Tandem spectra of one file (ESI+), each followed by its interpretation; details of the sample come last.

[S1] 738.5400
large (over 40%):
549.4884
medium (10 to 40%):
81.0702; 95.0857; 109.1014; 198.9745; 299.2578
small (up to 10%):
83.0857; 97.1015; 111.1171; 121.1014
Fragments with one fitting formula: 121.1014 C9H13+, 111.1171 C8H15+, 109.1014 C8H13+, 97.1015 C7H13+, 95.0857 C7H11+, 83.0857 C6H11+, 81.0702 C6H9+. It comes off at 7.7 min.

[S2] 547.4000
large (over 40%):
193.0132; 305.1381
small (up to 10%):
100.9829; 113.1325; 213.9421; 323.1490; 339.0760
Assigned ions: 323.1490 C17H23O6+, 305.1381 C17H21O5+, 193.0132 C9H5O5+, 113.1325 C8H17+. Likely formula C33H54O6 ([M+H]+, ion C33H55O6+). Class: Benzene and substituted derivatives. It comes off at 7.0 min.
Chance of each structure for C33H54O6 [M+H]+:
Tris(2-ethylhexyl)trimellitate, CCCCC(CC)COC(=O)c1ccc(C(=O)OCC(CC)CCCC)c(C(=O)OCC(CC)CCCC)c1 30%
trioctyl benzene-1,2,4-tricarboxylate, CCCCCCCCOC(=O)c1ccc(C(=O)OCCCCCCCC)c(C(=O)OCCCCCCCC)c1 15%
tris(6-methylheptyl) benzene-1,2,4-tricarboxylate, CC(C)CCCCCOC(=O)c1ccc(C(=O)OCCCCCC(C)C)c(C(=O)OCCCCCC(C)C)c1 14%
none of these 41%

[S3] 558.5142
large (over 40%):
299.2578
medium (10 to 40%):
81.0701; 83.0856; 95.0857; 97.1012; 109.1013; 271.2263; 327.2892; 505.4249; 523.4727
Fragments with one fitting formula: 109.1013 C8H13+, 97.1012 C7H13+, 95.0857 C7H11+, 83.0856 C6H11+, 81.0701 C6H9+. It comes off at 6.0 min.

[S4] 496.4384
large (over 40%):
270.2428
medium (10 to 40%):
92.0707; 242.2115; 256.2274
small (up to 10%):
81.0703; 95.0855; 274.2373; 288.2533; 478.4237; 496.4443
Tentative formulas, best first: C30H58NO4+ (97% of fragment height). If right, neutral C30H57NO4, [M+H]+. If C30H58NO4+: fragment formulas: 270.2428 C16H32NO2+, 256.2274 C15H30NO2+, 92.0707 C3H10NO2+. It comes off at 6.1 min.

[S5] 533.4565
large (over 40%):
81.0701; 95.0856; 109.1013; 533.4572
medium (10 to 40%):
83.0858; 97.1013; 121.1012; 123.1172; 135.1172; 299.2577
Assigned ions: 299.2577 C18H35O3+, 135.1172 C10H15+, 109.1013 C8H13+, 95.0856 C7H11+, 83.0858 C6H11+, 81.0701 C6H9+. Tentative composition C34H61O4+. It comes off at 6.2 min.

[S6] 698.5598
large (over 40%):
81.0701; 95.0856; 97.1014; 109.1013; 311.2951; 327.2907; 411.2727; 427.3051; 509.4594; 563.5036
Fragments with one fitting formula: 109.1013 C8H13+, 97.1014 C7H13+, 95.0856 C7H11+, 81.0701 C6H9+. Tentative formulas, best first: C40H76NO8+ (100% of fragment height). It comes off at 6.0 min.

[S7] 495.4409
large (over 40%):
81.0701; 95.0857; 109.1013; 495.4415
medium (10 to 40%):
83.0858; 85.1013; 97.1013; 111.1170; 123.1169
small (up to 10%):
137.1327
Tentative composition C31H59O4+. It comes off at 7.7 min.

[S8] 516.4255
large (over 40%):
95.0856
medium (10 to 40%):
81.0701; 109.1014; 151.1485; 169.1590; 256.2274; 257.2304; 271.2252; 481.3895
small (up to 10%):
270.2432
Mass differences fit H2O + NH3 to 481.3895. Tentative composition C29H58NO6+. It comes off at 6.1 min.

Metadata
Organism: Bacillus cereus
MS platform: Q Exactive
Preparation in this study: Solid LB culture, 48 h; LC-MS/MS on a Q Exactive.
Medium: LB agar
Time: 48 h
Genotype: eps mutant
Strain: AH187
Study: Baccereus
